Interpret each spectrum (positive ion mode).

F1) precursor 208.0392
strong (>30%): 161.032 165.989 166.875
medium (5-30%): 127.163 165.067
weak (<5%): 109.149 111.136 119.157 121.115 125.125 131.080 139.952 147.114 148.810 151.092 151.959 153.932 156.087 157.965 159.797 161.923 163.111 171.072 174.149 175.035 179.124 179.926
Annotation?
Likely inorganic or metal-containing ion. This scan alone may not settle the call. Confidence 0.72. It comes off at 1156 s.

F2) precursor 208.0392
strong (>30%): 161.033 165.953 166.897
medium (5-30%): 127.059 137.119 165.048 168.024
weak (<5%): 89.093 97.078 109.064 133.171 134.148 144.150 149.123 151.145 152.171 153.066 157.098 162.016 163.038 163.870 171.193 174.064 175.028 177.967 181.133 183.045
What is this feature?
Likely inorganic or metal-containing ion. This scan alone may not settle the call. Confidence 0.76. It comes off at 1157 s.

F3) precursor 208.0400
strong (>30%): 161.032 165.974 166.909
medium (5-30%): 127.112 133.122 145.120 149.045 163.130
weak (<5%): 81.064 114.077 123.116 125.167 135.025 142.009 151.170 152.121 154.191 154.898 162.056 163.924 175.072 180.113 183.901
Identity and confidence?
Likely inorganic or metal-containing ion. This scan alone may not settle the call. Confidence 0.76. It comes off at 1158 s.

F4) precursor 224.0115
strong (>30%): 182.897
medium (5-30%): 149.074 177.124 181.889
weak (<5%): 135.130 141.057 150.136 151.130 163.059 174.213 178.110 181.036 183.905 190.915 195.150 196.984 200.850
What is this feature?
Likely inorganic or metal-containing ion. This scan alone may not settle the call. Confidence 0.78. It comes off at 1159 s.

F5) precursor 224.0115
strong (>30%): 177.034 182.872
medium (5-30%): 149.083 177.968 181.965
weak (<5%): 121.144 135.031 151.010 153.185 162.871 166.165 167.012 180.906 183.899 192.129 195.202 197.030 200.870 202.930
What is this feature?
Likely inorganic or metal-containing ion. This scan alone may not settle the call. Confidence 0.74. It comes off at 1168 s.

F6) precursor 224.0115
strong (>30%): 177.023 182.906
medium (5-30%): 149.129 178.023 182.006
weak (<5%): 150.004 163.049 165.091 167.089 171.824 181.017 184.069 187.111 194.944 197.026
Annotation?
Likely inorganic or metal-containing ion. This scan alone may not settle the call. Confidence 0.78. It comes off at 1169 s.

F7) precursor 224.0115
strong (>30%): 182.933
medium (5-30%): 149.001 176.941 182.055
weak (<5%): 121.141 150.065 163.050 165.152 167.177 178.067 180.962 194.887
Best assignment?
Likely inorganic or metal-containing ion. This scan alone may not settle the call. Confidence 0.68. It comes off at 1171 s.

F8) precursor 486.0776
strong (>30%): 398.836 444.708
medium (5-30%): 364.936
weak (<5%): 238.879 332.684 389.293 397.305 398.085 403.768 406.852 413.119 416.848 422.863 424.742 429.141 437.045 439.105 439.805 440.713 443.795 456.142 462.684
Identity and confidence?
Likely inorganic or metal-containing ion. Confidence 0.65. It comes off at 1174 s.

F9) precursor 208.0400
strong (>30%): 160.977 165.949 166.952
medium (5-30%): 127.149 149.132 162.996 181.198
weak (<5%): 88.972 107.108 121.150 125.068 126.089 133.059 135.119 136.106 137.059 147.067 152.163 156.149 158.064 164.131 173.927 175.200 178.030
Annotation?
Likely inorganic or metal-containing ion. This scan alone may not settle the call. Confidence 0.75. It comes off at 1187 s.

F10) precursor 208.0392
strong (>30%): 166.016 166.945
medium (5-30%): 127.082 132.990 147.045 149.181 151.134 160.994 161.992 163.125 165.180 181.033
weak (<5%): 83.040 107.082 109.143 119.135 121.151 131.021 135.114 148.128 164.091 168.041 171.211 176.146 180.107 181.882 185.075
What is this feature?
Likely inorganic or metal-containing ion. This scan alone may not settle the call. Confidence 0.78. It comes off at 1189 s.

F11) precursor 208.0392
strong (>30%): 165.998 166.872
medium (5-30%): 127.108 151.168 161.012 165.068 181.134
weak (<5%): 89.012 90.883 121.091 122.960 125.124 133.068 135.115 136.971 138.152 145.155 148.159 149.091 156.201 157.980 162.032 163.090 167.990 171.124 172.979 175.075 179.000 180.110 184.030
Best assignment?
Likely inorganic or metal-containing ion. This scan alone may not settle the call. Confidence 0.78. It comes off at 1190 s.

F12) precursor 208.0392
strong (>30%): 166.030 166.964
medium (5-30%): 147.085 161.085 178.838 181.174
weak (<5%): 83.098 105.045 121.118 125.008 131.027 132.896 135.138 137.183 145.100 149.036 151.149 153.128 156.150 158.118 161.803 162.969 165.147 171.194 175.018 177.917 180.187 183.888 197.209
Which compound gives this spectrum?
Likely inorganic or metal-containing ion. This scan alone may not settle the call. Confidence 0.74. It comes off at 1191 s.

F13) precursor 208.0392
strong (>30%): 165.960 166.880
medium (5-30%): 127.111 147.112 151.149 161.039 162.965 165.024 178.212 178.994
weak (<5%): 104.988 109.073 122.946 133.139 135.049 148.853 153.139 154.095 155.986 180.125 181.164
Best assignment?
Likely inorganic or metal-containing ion. This scan alone may not settle the call. Confidence 0.72. It comes off at 1192 s.

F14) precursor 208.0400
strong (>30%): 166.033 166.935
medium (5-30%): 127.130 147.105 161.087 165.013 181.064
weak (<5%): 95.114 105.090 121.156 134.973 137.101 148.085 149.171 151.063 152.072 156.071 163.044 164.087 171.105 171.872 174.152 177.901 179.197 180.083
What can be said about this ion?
Likely inorganic or metal-containing ion. This scan alone may not settle the call. Confidence 0.78. It comes off at 1193 s.

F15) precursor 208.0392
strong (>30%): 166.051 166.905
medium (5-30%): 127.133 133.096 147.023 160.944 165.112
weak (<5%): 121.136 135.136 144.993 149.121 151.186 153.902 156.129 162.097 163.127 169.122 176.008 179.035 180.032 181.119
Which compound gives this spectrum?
Likely inorganic or metal-containing ion. This scan alone may not settle the call. Confidence 0.76. It comes off at 1194 s.

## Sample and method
Species: Thalassiosira pseudonana
MS platform: Thermo Scientific LTQ FT Ultra
Preparation in this study: Extracts reconstituted in 90:10 water:acetonitrile; reverse-phase Synergi Fusion-RP column; LTQ FT Ultra, ESI positive, m/z 100-1000.
Sample metadata: method: reverse phase LC, LTQ FT Ultra, ESI positive; extract: 90:10 water:acetonitrile
Data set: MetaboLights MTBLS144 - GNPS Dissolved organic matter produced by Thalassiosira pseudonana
Tags: Thalassiosira pseudonana
